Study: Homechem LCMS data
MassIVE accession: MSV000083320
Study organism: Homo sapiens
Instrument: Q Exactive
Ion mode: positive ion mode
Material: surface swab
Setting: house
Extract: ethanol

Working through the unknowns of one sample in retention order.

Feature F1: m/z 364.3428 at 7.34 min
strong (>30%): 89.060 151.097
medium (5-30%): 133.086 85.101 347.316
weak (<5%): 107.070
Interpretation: [M+NH4]+ of C20H42O4; a weak lead is 2-[2-(2-tetradecoxyethoxy)ethoxy]ethanol, CCCCCCCCCCCCCCOCCOCCOCCO or something close to it. Likely class: Organooxygen compounds. Confidence 0.61.
Ranked candidates for C20H42O4 [M+NH4]+: 2-[2-(2-tetradecoxyethoxy)ethoxy]ethanol, CCCCCCCCCCCCCCOCCOCCOCCO 0.61; none of these 0.39
Peak formulas, by exact mass: 85.101 C6H13+; 151.097 C6H15O4+; 347.316 C20H43O4+ (loss of NH3)

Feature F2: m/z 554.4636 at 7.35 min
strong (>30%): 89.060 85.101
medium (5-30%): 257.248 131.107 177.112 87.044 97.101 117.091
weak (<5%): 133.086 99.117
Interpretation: C29H64NO8+; most likely C29H60O8 as [M+NH4]+. No structure assigned. Likely class: Organooxygen compounds. Confidence 0.99.
Ranked candidates for C29H60O8 [M+NH4]+: CCCCCCCCCCCCOCCOCCOCCOCCOCCOCCOCCOC(C)C 0.30; CCCCCCCCCCCCOCCOCCOCCOCCOCCOCCOCCOCCC (in silico) 0.06; none of these 0.64
Peak formulas, by exact mass: 85.101 C6H13+; 87.044 C4H7O2+; 97.101 C7H13+; 99.117 C7H15+; 117.091 C6H13O2+; 131.107 C7H15O2+; 257.248 C16H33O2+

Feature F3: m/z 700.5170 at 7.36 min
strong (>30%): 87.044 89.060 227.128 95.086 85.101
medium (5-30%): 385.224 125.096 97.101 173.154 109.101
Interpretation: By mass alone: 173.154 C10H21O2+, 125.096 C8H13O+, 109.101 C8H13+, 97.101 C7H13+, 95.086 C7H11+, 89.060 C4H9O2+, 87.044 C4H7O2+, 85.101 C6H13+.
